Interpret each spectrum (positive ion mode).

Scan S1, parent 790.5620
120.966:137 125.000:27 164.008:228 184.073:999[C5H15NO4P+] 185.077:272 186.078:266 187.081:57 341.305:55[C21H41O3+] 463.222:32 605.552:53[C39H73O4+] 627.535:121[C41H71O4+] 649.517:465[C36H74O7P+] 747.494:42
Call: A weak lead: PS 36:1, C42H80NO10P, [M+H]+. The call may need more than this one scan. Confidence 0.56. Elutes at 3443 s.

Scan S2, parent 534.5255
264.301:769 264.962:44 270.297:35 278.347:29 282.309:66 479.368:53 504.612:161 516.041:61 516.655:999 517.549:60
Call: Composition C35H68NO2+; not identified further. A better scan would help confirm this. Some main peaks are unassigned, so the spectrum may be mixed. Elutes at 3445 s.

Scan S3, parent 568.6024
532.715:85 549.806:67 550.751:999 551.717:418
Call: Composition C37H78NO2+; not identified further. A better scan would help confirm this. Elutes at 3448 s.

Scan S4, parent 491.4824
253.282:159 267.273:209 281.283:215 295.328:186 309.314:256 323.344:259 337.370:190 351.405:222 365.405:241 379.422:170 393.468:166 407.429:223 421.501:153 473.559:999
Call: Ion formula probably C33H63O2+. A better scan would help confirm this. Some main peaks are unassigned, so the spectrum may be mixed. Elutes at 3450 s.

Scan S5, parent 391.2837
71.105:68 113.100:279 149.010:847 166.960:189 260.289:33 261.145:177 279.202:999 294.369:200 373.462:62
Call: Composition C24H39O4+; not identified further. A better scan would help confirm this. Some main peaks are unassigned, so the spectrum may be mixed. Elutes at 3460 s.

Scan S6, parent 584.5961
296.332:828[C20H42N+] 299.319:203 408.457:188[C28H58N+] 426.431:231[C27H56NO2+] 440.447:479[C28H58NO2+] 454.463:453[C29H60NO2+] 468.478:357[C30H62NO2+] 482.494:339[C31H64NO2+] 496.510:322[C32H66NO2+ (C5H12O lost)] 510.526:315[C33H68NO2+ (C4H10O lost)] 524.541:329[C34H70NO2+ (C3H8O lost)] 538.556:270[C35H72NO2+ (C2H6O lost)] 566.588:369[C37H76NO2+ (H2O lost)] 584.598:999[C37H78NO3+ (precursor)]
Call: Ion formula probably C37H78NO3+. Confidence 0.64. Elutes at 3462 s.

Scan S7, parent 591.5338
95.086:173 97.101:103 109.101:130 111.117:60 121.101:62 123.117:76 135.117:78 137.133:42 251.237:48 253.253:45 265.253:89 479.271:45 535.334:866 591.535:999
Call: Ion formula probably C38H71O4+. Elutes at 3463 s.

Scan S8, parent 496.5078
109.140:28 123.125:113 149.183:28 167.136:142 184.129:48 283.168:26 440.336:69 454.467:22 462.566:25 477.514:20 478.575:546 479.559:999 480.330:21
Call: Reads as inorganic or metal-containing ion. A better scan would help confirm this. Confidence 0.76. Elutes at 3464 s.

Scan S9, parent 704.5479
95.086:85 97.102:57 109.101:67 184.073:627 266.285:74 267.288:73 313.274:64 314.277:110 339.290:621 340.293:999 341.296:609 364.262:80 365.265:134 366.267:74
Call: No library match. No formula scored well. Low-mass fragments fit 109.101 C8H13+, 97.102 C7H13+, 95.086 C7H11+. Elutes at 3467 s.

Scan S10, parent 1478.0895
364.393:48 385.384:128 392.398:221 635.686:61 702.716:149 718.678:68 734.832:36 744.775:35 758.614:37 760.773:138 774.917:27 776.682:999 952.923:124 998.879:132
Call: Ion formula probably C82H156N2NaO14P2+. This ion alone may not settle the call. Some main peaks are unassigned, so the spectrum may be mixed. Elutes at 3472 s.

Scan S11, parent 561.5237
93.070:197[C7H9+] 95.086:583[C7H11+] 97.065:205[C6H9O+] 97.101:315[C7H13+] 107.086:184[C8H11+] 109.101:582[C8H13+] 111.117:156[C8H15+] 121.101:411[C9H13+] 123.117:284[C9H15+] 135.117:300[C10H15+] 149.133:171[C11H17+] 262.253:214 279.268:999[C19H35O+] 561.526:342[C37H69O3+ (precursor)]
Call: Ion C37H69O3+, likely [M+H]+ of C37H68O3; structure open. Confidence 0.81. Elutes at 3475 s.

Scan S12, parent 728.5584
339.369:215 390.360:999[C22H48NO4+] 391.232:31 587.678:25 710.705:117
Call: Likely the lipid PE 36:1 (C41H80NO8P, [M+H-H2O]+). Confidence 0.71. Elutes at 3480 s.

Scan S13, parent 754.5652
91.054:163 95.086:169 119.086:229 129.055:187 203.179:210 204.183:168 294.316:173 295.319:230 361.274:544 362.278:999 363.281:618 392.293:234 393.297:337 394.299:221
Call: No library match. No formula scored well. Low-mass fragments fit 119.086 C9H11+, 95.086 C7H11+, 91.054 C7H7+. Commonly read as 91.054 (benzyl or tropylium), though other structures fit. Elutes at 3488 s.

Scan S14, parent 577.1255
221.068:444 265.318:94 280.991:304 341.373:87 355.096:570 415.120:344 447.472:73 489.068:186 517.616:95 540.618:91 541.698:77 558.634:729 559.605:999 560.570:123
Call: Reads as siloxane background ion. A better scan would help confirm this. Confidence 0.93. Elutes at 3491 s.

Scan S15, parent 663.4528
439.204:129[C26H32O4P+] 495.266:999[C30H40O4P+] 551.329:769[C34H48O4P+] 607.392:239[C38H56O4P+ (C4H8 lost)] 663.453:22[C42H64O4P+ (precursor)]
Call: Likely Tris(2,4-di-tert-butylphenyl)phosphate, CC(C)(C)c1ccc(OP(=O)(Oc2ccc(C(C)(C)C)cc2C(C)(C)C)Oc2ccc(C(C)(C)C)cc2C(C)(C)C)c(C(C)(C)C)c1 or a close isomer (C42H63O4P, [M+H]+). Likely class: Organic phosphoric acids and derivatives. Confidence 0.75. Elutes at 3492 s.
Ranked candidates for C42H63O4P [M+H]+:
- Tris(2,4-di-tert-butylphenyl)phosphate, CC(C)(C)c1ccc(OP(=O)(Oc2ccc(C(C)(C)C)cc2C(C)(C)C)Oc2ccc(C(C)(C)C)cc2C(C)(C)C)c(C(C)(C)C)c1 0.40
- tris(3,5-ditert-butylphenyl) phosphate, CC(C)(C)c1cc(OP(=O)(Oc2cc(C(C)(C)C)cc(C(C)(C)C)c2)Oc2cc(C(C)(C)C)cc(C(C)(C)C)c2)cc(C(C)(C)C)c1 0.04
- not listed 0.56

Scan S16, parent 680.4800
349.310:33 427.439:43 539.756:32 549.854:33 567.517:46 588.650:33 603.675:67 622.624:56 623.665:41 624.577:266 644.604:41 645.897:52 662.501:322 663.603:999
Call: Composition C42H67NO4P+; not identified further. This ion alone may not settle the call. Some main peaks are unassigned, so the spectrum may be mixed. Elutes at 3493 s.

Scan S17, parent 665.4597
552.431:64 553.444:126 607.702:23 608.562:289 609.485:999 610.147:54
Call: Ion formula probably C42H64O4P+. What was isolated is the M+2 isotope of that ion. Elutes at 3494 s.

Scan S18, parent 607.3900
383.141:23 439.204:248[C26H32O4P+] 495.266:999[C30H40O4P+] 551.330:318[C34H48O4P+ (C4H8 lost)] 607.392:27[C38H56O4P+ (precursor)]
Call: Ion C38H56O4P+, likely [M+H]+ of C38H55O4P; structure open. Likely class: Organic phosphoric acids and derivatives. Confidence 0.88. Elutes at 3494 s.
Ranked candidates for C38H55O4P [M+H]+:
- CC(C)(C)c1ccc(OP(=O)(Oc2ccc(C(C)(C)C)cc2C(C)(C)C)Oc2ccc(C(C)(C)C)cc2C(C)(C)C)cc1 (in silico) 0.16
- (2-tert-butylphenyl) bis(2,4-ditert-butylphenyl) phosphate, CC(C)(C)c1ccc(OP(=O)(Oc2ccccc2C(C)(C)C)Oc2ccc(C(C)(C)C)cc2C(C)(C)C)c(C(C)(C)C)c1 0.04
- not listed 0.80

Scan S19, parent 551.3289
383.142:150[C22H24O4P+] 439.205:623[C26H32O4P+] 495.267:999[C30H40O4P+ (C4H8 lost)] 551.330:58[C34H48O4P+ (precursor)]
Call: Ion C34H48O4P+, likely [M+H]+ of C34H47O4P; structure open. Confidence 0.75. Elutes at 3499 s.
Ranked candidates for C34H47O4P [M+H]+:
- bis(2,4-ditert-butylphenyl) phenyl phosphate, CC(C)(C)c1ccc(OP(=O)(Oc2ccccc2)Oc2ccc(C(C)(C)C)cc2C(C)(C)C)c(C(C)(C)C)c1 0.26
- CC(C)(C)c1ccc(OP(=O)(Oc2ccc(C(C)(C)C)cc2)Oc2ccc(C(C)(C)C)cc2C(C)(C)C)cc1 (in silico) 0.03
- not listed 0.71

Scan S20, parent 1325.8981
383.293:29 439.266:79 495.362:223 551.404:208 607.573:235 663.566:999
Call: Ion formula probably C84H127O8P2+. This ion alone may not settle the call. Some main peaks are unassigned, so the spectrum may be mixed. Elutes at 3502 s.

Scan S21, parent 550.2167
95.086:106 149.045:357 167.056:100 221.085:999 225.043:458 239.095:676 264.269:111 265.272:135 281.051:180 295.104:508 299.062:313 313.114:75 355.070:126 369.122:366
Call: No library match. No formula scored well. Low-mass fragments fit 95.086 C7H11+. Elutes at 3502 s.

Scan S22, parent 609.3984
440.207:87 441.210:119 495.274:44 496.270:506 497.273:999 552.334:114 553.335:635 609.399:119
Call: Ion formula probably C38H56O4P+. What was isolated is the M+2 isotope of that ion. Elutes at 3505 s.

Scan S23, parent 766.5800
184.043:96 377.433:34 378.335:999[C24H44NO2+] 389.350:482 390.361:76[C22H48NO4+] 585.782:43 586.694:35 611.731:33 625.641:426 663.597:41 707.605:228 723.628:83 748.671:215 749.639:69
Call: Ion formula probably C44H81NO7P+. A better scan would help confirm this. Confidence 0.77. Elutes at 3506 s.

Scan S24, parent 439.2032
327.079:632[C18H16O4P+] 328.083:96 383.142:999[C22H24O4P+ (C4H8 lost)] 384.146:200 439.205:638[C26H32O4P+ (precursor)]
Call: Ion C26H32O4P+, likely [M+H]+ of C26H31O4P; structure open. Confidence 0.78. Elutes at 3506 s.
Ranked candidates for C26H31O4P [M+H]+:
- bis(4-tert-butylphenyl) phenyl phosphate, CC(C)(C)c1ccc(OP(=O)(Oc2ccccc2)Oc2ccc(C(C)(C)C)cc2)cc1 0.30
- bis(2-tert-butylphenyl) phenyl phosphate, CC(C)(C)c1ccccc1OP(=O)(Oc1ccccc1)Oc1ccccc1C(C)(C)C 0.12
- (2,4-ditert-butylphenyl) diphenyl phosphate, CC(C)(C)c1ccc(OP(=O)(Oc2ccccc2)Oc2ccccc2)c(C(C)(C)C)c1 0.03
- not listed 0.55

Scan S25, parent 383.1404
327.080:999[C18H16O4P+ (C4H8 lost)] 328.083:133 383.142:222[C22H24O4P+ (precursor)]
Call: Ion C22H24O4P+, likely [M+H]+ of C22H23O4P; structure open. A better scan would help confirm this. Confidence 0.92. Elutes at 3511 s.
Ranked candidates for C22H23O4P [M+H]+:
- (2-tert-butylphenyl) diphenyl phosphate, CC(C)(C)c1ccccc1OP(=O)(Oc1ccccc1)Oc1ccccc1 0.28
- (4-tert-butylphenyl) diphenyl phosphate, CC(C)(C)c1ccc(OP(=O)(Oc2ccccc2)Oc2ccccc2)cc1 0.20
- not listed 0.52

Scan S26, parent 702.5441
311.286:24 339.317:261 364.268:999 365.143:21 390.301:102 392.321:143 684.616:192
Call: Composition C39H77NO7P+; not identified further. A better scan would help confirm this. Elutes at 3521 s.

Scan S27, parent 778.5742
294.358:21 387.363:399[C27H47O+] 392.353:999[C25H46NO2+] 637.700:47 760.684:144
Call: Composition C45H81NO7P+; not identified further. Likely class: Glycerophospholipids. A better scan would help confirm this. Confidence 0.97. Elutes at 3523 s.

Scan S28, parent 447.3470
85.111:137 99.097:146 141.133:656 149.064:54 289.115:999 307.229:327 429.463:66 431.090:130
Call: Ion formula probably C28H47O4+. Some main peaks are unassigned, so the spectrum may be mixed. Elutes at 3532 s.

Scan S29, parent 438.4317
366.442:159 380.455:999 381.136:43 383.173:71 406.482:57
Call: Composition C28H56NO2+; not identified further. A better scan would help confirm this. Some main peaks are unassigned, so the spectrum may be mixed. Elutes at 3551 s.

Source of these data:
Species: Homo sapiens
Instrument: LTQ Orbitrap Velos
This injection: method: lipidomics LC-MS/MS, HSST3 column, positive mode; material: primary lung fibroblasts; treatment: mock infection (control); time: 24 h
Data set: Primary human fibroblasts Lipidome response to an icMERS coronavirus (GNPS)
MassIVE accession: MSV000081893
